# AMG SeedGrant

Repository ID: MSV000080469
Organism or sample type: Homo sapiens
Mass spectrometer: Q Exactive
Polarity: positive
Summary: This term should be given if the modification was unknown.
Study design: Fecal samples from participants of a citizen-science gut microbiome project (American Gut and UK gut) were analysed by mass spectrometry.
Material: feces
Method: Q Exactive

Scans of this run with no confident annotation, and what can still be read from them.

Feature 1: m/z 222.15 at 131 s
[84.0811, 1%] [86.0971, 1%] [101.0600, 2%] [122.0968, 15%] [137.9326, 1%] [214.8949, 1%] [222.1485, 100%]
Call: By mass alone: 122.0968 C8H12N+, 101.0600 C5H9O2+, 86.0971 C5H12N+, 84.0811 C5H10N+.

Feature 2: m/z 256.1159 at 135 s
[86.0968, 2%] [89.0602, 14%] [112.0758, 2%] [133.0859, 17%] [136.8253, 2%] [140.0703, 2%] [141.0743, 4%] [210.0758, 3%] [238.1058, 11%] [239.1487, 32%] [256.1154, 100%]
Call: By mass alone: 133.0859 C6H13O3+, 112.0758 C6H10NO+, 89.0602 C4H9O2+, 86.0968 C5H12N+.

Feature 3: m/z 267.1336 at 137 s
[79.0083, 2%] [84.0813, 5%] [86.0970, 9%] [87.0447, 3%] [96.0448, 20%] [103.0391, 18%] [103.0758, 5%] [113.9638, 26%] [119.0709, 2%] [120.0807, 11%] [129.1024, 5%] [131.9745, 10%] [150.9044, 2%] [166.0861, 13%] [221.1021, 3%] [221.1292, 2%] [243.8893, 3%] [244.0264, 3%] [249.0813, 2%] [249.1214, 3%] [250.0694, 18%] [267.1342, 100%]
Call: By mass alone: 129.1024 C6H13N2O+, 120.0807 C8H10N+, 119.0709 C5H11O3+, 103.0758 C5H11O2+, 103.0391 C4H7O3+, 96.0448 C5H6NO+, 87.0447 C4H7O2+, 86.0970 C5H12N+, 84.0813 C5H10N+.

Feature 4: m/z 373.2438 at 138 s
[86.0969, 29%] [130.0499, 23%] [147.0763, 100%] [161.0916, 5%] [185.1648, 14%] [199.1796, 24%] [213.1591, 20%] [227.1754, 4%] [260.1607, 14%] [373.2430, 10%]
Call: By mass alone: 147.0763 C5H11N2O3+, 130.0499 C5H8NO3+, 86.0969 C5H12N+.

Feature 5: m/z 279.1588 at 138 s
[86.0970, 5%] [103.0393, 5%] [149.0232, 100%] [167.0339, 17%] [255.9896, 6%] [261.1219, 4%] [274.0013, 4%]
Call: By mass alone: 86.0970 C5H12N+.

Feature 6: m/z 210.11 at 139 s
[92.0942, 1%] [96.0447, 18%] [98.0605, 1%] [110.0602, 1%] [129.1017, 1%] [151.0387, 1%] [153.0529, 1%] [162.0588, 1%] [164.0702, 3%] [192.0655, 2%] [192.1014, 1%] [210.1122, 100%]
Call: Unknown.

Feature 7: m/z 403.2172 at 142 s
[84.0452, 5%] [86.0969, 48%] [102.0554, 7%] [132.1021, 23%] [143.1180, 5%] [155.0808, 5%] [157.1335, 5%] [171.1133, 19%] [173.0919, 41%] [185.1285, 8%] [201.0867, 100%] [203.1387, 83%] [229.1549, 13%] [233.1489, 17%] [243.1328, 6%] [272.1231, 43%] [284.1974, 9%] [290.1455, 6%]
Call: By mass alone: 173.0919 C7H13N2O3+, 157.1335 C8H17N2O+, 132.1021 C6H14NO2+, 102.0554 C4H8NO2+, 86.0969 C5H12N+.

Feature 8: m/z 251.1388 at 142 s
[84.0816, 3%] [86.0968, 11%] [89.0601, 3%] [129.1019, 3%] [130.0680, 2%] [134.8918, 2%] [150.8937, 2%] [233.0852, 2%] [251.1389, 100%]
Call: By mass alone: 89.0601 C4H9O2+, 86.0968 C5H12N+.

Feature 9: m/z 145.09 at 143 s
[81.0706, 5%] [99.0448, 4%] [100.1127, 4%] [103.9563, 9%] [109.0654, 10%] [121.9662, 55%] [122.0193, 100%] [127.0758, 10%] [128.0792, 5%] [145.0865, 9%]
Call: No annotation.

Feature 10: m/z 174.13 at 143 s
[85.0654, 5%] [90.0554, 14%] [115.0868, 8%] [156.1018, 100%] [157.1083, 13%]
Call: Not annotated.

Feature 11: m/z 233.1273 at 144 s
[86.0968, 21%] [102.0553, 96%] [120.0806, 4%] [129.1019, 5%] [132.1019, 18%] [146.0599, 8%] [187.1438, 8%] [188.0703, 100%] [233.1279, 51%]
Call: By mass alone: 132.1019 C6H14NO2+, 102.0553 C4H8NO2+, 86.0968 C5H12N+. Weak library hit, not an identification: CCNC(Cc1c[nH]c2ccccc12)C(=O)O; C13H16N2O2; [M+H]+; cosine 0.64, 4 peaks.

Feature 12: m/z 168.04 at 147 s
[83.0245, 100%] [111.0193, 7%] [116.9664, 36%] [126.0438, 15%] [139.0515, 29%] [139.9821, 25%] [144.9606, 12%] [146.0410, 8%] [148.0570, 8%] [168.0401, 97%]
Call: By mass alone: 111.0193 C4H3N2O2+, 83.0245 C3H3N2O+.

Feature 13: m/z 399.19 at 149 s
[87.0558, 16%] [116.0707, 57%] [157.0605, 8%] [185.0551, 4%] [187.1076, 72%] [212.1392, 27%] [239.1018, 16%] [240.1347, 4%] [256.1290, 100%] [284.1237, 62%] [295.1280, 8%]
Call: By mass alone: 157.0605 C6H9N2O3+, 116.0707 C5H10NO2+, 87.0558 C3H7N2O+.

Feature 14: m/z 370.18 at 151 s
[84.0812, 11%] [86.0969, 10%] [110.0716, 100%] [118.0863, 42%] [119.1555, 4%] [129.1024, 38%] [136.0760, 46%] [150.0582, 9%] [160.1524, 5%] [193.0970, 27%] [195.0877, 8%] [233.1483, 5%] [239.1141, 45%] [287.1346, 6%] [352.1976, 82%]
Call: By mass alone: 136.0760 C8H10NO+, 129.1024 C6H13N2O+, 118.0863 C5H12NO2+, 86.0969 C5H12N+, 84.0812 C5H10N+.

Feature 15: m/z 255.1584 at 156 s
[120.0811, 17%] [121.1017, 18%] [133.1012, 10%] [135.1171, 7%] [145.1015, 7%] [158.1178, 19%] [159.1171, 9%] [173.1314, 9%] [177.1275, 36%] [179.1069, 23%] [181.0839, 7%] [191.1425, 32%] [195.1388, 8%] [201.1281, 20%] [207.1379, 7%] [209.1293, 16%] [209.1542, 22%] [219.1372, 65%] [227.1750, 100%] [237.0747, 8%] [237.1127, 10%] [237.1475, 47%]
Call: By mass alone: 135.1171 C10H15+, 133.1012 C10H13+, 121.1017 C9H13+, 120.0811 C8H10N+.

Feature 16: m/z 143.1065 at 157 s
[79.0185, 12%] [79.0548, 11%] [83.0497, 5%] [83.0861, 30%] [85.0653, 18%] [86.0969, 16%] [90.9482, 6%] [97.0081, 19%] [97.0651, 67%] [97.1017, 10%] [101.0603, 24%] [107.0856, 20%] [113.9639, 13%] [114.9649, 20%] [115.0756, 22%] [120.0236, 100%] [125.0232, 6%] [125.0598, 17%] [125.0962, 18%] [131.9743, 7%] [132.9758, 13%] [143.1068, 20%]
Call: By mass alone: 125.0962 C8H13O+, 115.0756 C6H11O2+, 101.0603 C5H9O2+, 97.1017 C7H13+, 97.0651 C6H9O+, 86.0969 C5H12N+, 85.0653 C5H9O+, 83.0861 C6H11+, 83.0497 C5H7O+.

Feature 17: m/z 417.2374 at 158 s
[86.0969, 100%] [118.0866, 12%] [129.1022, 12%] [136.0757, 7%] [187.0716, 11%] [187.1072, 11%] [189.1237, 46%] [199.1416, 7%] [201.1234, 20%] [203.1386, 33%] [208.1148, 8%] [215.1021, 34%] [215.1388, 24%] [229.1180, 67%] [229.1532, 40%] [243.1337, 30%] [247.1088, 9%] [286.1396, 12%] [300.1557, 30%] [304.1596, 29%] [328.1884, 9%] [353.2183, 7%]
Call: By mass alone: 136.0757 C8H10NO+, 129.1022 C6H13N2O+, 118.0866 C5H12NO2+, 86.0969 C5H12N+.

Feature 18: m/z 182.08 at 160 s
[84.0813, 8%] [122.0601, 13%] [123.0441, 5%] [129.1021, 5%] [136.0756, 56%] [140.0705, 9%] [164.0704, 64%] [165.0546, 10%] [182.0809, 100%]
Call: By mass alone: 136.0756 C8H10NO+, 123.0441 C7H7O2+, 122.0601 C7H8NO+, 84.0813 C5H10N+. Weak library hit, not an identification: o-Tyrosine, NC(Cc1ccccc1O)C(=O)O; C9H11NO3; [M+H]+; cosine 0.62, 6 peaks.

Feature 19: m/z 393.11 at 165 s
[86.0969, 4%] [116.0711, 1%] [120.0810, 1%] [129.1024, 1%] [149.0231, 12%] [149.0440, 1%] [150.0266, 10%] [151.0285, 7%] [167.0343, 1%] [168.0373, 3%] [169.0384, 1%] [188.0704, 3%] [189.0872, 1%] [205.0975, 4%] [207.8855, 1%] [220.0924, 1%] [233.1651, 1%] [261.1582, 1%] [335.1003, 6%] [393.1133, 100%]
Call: By mass alone: 129.1024 C6H13N2O+, 120.0810 C8H10N+, 116.0711 C5H10NO2+, 86.0969 C5H12N+.

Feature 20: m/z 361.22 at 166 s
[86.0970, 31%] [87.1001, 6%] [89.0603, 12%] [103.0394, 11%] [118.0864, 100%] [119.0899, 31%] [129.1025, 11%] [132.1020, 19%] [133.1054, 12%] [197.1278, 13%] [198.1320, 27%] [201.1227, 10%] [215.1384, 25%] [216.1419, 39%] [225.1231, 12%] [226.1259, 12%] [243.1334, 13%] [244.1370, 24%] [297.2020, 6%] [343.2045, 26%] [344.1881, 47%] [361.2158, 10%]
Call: By mass alone: 132.1020 C6H14NO2+, 129.1025 C6H13N2O+, 118.0864 C5H12NO2+, 103.0394 C4H7O3+, 89.0603 C4H9O2+, 86.0970 C5H12N+.

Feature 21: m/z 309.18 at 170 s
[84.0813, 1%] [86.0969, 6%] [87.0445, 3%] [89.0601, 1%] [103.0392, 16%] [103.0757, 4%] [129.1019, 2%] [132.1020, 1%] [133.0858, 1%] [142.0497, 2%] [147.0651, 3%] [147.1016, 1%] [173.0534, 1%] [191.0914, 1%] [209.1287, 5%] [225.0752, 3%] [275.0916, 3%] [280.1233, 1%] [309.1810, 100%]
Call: By mass alone: 147.1016 C7H15O3+, 142.0497 C6H8NO3+, 133.0858 C6H13O3+, 132.1020 C6H14NO2+, 103.0757 C5H11O2+, 103.0392 C4H7O3+, 89.0601 C4H9O2+, 87.0445 C4H7O2+, 86.0969 C5H12N+, 84.0813 C5H10N+.

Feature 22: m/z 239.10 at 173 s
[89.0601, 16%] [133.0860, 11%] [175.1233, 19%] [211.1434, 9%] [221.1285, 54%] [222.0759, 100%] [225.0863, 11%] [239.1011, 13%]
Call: By mass alone: 133.0860 C6H13O3+, 89.0601 C4H9O2+.
